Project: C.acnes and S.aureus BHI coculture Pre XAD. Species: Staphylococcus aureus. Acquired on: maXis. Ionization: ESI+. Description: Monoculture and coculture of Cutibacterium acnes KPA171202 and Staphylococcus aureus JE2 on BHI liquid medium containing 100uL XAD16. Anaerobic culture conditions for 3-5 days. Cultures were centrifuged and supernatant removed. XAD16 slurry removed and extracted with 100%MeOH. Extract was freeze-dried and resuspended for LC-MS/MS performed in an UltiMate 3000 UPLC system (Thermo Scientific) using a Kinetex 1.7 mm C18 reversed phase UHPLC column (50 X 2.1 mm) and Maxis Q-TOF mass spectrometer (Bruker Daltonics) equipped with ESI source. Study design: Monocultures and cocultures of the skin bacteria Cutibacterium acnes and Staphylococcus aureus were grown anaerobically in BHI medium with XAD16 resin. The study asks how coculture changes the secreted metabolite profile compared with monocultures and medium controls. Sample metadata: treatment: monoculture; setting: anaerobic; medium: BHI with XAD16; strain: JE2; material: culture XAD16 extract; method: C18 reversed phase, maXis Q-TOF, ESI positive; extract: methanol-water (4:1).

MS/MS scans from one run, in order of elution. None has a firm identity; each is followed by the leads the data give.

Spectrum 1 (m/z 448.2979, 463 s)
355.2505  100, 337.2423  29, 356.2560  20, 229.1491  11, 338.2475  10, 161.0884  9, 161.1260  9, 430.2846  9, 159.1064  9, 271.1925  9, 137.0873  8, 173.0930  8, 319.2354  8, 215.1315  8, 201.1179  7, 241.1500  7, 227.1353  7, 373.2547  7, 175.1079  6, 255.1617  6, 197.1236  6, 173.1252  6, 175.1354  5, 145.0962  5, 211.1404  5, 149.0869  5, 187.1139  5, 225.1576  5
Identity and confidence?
Candidate ion formulas, none certain: C25H42N3O2S+, score 0.19. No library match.

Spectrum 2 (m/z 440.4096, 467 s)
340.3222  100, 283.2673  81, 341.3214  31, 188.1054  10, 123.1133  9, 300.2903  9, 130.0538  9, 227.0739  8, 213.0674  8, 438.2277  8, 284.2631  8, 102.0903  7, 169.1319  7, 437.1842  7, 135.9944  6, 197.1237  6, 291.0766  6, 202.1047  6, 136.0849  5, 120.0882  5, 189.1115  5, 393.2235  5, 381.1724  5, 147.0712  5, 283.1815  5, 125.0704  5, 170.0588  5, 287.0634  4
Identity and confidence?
Likely formula C27H53NO3 ([M+H]+, ion C27H54NO3+). This scan alone may not settle the call.
Structure candidates for C27H53NO3 [M+H]+, most likely first: CCCCCCCCCCCCCCCC(=O)OCCN1C(C)(C)CC(O)CC1(C)C (in silico) 18%; not listed 82%

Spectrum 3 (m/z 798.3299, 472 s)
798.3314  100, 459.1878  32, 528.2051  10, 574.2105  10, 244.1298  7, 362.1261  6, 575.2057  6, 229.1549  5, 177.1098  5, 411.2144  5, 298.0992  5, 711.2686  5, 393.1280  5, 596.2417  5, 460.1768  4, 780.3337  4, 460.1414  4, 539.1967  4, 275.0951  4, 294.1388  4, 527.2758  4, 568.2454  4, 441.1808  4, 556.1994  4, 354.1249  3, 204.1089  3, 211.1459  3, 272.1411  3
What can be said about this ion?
Likely formula C35H49N7O13 ([M+Na]+, ion C35H49N7NaO13+). Another ion of the same compound would help confirm this.

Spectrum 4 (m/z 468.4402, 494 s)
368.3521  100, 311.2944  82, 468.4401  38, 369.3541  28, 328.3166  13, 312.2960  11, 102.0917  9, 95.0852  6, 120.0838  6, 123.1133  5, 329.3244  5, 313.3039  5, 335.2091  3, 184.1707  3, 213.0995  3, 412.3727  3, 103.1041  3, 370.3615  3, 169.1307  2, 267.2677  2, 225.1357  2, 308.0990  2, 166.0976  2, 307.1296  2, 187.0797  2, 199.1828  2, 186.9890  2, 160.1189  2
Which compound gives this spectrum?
Fragments: 368.3521 C23H46NO2+, 311.2944 C20H39O2+, 102.0917 C5H12NO+, 95.0852 C7H11+. [M+H]+ of C29H57NO3; a weak lead is CCCCCCCCCCCCCCCCCC(=O)OCCN1C(C)(C)CC(O)CC1(C)C or something close to it.
Structure candidates for C29H57NO3 [M+H]+, most likely first: CCCCCCCCCCCCCCCCCC(=O)OCCN1C(C)(C)CC(O)CC1(C)C 62%; not listed 38%

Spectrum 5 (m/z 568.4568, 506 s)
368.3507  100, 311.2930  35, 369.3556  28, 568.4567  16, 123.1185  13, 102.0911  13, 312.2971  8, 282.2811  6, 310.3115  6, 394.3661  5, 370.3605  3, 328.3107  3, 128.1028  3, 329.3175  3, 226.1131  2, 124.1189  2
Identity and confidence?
Best ion formula, uncertain: C33H62NO6+. This scan alone may not settle the call.

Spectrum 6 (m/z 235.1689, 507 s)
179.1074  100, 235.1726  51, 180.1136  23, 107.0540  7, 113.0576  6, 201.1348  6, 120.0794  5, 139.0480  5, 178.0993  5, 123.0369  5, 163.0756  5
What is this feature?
Losses from the precursor: C4H8 to 179.1074. Candidate ion formulas, none certain: C15H23O2+, score 0.51. Assuming C15H23O2+: main product ions: 179.1074 C11H15O2+, 163.0756 C10H11O2+. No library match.

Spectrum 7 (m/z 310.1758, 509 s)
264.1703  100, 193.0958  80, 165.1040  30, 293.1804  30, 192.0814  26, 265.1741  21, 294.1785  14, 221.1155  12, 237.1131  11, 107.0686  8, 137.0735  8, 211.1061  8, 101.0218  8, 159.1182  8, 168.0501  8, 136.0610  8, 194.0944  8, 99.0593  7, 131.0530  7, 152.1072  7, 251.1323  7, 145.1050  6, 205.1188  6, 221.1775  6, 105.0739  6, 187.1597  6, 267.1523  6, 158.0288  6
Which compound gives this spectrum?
Losses from the precursor: CH2O2 to 264.1703. Best ion formula, uncertain: C15H24N3O4+.

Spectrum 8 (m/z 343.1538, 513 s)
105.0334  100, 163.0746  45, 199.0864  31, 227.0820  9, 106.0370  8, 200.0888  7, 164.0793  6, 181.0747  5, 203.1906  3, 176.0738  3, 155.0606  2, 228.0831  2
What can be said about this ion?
Tentatively Di(propylene glycol) dibenzoate, CC(COCC(C)OC(=O)c1ccccc1)OC(=O)c1ccccc1 (C20H22O5, [M+H]+). This scan alone may not settle the call.
Structure candidates for C20H22O5 [M+H]+, most likely first: Di(propylene glycol) dibenzoate, CC(COCC(C)OC(=O)c1ccccc1)OC(=O)c1ccccc1 57%; 2-(2-benzoyloxypropoxy)propyl benzoate, CC(COC(=O)c1ccccc1)OCC(C)OC(=O)c1ccccc1 10%; 3-(3-benzoyloxypropoxy)propyl benzoate, O=C(OCCCOCCCOC(=O)c1ccccc1)c1ccccc1 9%; 2-(1-benzoyloxypropan-2-yloxy)propyl benzoate, CC(COC(=O)c1ccccc1)OC(C)COC(=O)c1ccccc1 8%; not listed 16%

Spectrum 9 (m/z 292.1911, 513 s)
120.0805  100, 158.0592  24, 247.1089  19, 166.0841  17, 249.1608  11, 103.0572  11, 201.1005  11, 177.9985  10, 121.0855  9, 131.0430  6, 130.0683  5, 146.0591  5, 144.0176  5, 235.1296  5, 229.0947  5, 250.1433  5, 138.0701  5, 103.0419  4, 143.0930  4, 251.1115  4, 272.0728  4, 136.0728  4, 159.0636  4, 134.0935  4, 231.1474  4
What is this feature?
Likely formula C17H25NO3 ([M+H]+, ion C17H26NO3+). This scan alone may not settle the call.
Structure candidates for C17H25NO3 [M+H]+, most likely first: Phe-C8:0, CCCCCCCC(=O)NC(Cc1ccccc1)C(=O)O 17%; not listed 83%

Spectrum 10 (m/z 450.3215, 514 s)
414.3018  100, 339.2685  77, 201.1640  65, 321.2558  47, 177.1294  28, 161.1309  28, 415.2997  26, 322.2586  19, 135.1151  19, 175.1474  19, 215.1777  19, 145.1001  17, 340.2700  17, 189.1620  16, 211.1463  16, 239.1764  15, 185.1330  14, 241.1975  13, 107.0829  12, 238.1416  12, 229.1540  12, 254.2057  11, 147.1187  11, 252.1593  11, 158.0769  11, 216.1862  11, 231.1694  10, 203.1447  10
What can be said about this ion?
Losses from the precursor: 2 H2O to 414.3018. Best ion formula, uncertain: C26H44NO5+. Another ion of the same compound would help confirm this.

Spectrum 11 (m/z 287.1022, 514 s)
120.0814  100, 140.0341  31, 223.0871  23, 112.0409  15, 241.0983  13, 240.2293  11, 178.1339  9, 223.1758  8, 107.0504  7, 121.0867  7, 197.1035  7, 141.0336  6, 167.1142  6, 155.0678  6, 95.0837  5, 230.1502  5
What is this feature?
Losses from the precursor: CH2O2 to 241.0983, CH2O2 + H2O to 223.0871. Peaks explained: 241.0983 C14H13N2O2+, 223.0871 C14H11N2O+, 140.0341 C6H6NO3+, 120.0814 C8H10N+. Best ion formula, uncertain: C15H15N2O4+.

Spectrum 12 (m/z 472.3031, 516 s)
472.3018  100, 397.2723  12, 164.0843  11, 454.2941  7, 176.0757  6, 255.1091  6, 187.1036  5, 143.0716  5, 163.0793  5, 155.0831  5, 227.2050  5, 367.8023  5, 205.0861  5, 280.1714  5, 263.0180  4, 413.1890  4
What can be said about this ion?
Losses from the precursor: H2O to 454.2941, C2H5NO2 to 397.2723. [M+Na]+ of C26H43NO5; a weak lead is glycodeoxycholic acid, CC(CCC(=O)NCC(=O)O)C1CCC2C3CCC4CC(O)CCC4(C)C3CC(O)C12C or something close to it.
Structure candidates for C26H43NO5 [M+Na]+, most likely first: glycodeoxycholic acid, CC(CCC(=O)NCC(=O)O)C1CCC2C3CCC4CC(O)CCC4(C)C3CC(O)C12C 39%; Glycohyodeoxycholic acid, CC(CCC(=O)NCC(=O)O)C1CCC2C3CC(O)C4CC(O)CCC4(C)C3CCC12C 7%; not listed 54%

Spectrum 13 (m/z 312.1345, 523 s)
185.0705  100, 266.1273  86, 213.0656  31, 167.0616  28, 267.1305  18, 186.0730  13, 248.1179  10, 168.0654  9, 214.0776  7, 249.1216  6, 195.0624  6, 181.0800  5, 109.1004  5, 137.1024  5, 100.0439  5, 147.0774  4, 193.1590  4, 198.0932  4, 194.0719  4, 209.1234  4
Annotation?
Best ion formula, uncertain: C17H18N3O3+. The call may need more than this one scan.

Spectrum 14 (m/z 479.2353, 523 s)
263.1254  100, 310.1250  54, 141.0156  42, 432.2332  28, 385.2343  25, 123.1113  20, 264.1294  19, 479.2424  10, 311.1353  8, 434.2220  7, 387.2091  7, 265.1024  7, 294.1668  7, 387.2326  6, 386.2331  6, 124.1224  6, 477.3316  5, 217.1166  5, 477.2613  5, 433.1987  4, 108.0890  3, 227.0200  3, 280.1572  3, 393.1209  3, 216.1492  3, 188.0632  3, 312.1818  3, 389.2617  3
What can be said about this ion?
Main product ions: 385.2343 C19H33N2O6+, 310.1250 C13H21NNaO6+, 263.1254 C13H20NaO4+, 141.0156 C4H6NaO4+. Best ion formula, uncertain: C22H36N2NaO8+.

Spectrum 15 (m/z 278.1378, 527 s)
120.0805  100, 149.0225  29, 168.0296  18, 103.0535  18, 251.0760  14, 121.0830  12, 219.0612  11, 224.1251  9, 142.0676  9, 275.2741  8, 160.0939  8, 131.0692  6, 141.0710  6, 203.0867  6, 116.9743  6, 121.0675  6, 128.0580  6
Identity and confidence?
Peaks explained: 168.0296 C7H6NO4+, 149.0225 C8H5O3+, 120.0805 C8H10N+. Likely formula C15H19NO4 ([M+H]+, ion C15H20NO4+). Class: Carboxylic acids and derivatives.
